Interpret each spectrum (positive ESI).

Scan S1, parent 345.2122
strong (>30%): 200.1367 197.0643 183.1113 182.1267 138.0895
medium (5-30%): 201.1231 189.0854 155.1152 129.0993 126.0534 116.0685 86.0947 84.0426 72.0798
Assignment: [M+H]+ of C15H28N4O5; a weak lead is Gln-Val-Val, CC(C)C(NC(=O)C(NC(=O)C(N)CCC(N)=O)C(C)C)C(=O)O or something close to it. It comes off at 47 s.
Candidates for C15H28N4O5 [M+H]+, with the chance of each: Gln-Val-Val, CC(C)C(NC(=O)C(NC(=O)C(N)CCC(N)=O)C(C)C)C(=O)O: 0.39; none of these: 0.61
Peak assignments: 72.0798 C4H10N+; 84.0426 C4H6NO+; 86.0947 C5H12N+; 116.0685 C5H10NO2+; 126.0534 C6H8NO2+; 138.0895 C8H12NO+; 155.1152 C8H15N2O+; 182.1267 C9H16N3O+; 183.1113 C9H15N2O2+; 189.0854 C7H13N2O4+; 200.1367 C9H18N3O2+

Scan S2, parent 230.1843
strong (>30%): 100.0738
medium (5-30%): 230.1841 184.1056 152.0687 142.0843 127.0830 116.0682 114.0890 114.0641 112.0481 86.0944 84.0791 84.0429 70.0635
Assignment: Best ion formula, uncertain: C11H24N3O2+. This scan alone may not settle the call. It comes off at 20 s.
Peak assignments: 70.0635 C4H8N+; 84.0429 C4H6NO+; 84.0791 C5H10N+; 86.0944 C5H12N+; 100.0738 C5H10NO+; 112.0481 C4H6N3O+; 114.0641 C4H8N3O+; 114.0890 C6H12NO+; 116.0682 C5H10NO2+; 142.0843 C7H12NO2+ (C4H12N2 lost); 230.1841 C11H24N3O2+ (precursor)

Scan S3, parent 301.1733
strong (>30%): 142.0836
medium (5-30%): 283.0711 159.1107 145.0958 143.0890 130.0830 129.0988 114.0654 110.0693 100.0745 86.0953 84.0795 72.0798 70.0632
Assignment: Best ion formula, uncertain: C14H25N2O5+. The call may need more than this one scan. It comes off at 63 s.
Peak assignments: 70.0632 C4H8N+; 72.0798 C4H10N+; 84.0795 C5H10N+; 86.0953 C5H12N+; 100.0745 C5H10NO+; 142.0836 C7H12NO2+; 145.0958 C6H13N2O2+; 159.1107 C7H15N2O2+

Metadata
Organism: Homo sapiens
Mass spectrometer: maXis
Sample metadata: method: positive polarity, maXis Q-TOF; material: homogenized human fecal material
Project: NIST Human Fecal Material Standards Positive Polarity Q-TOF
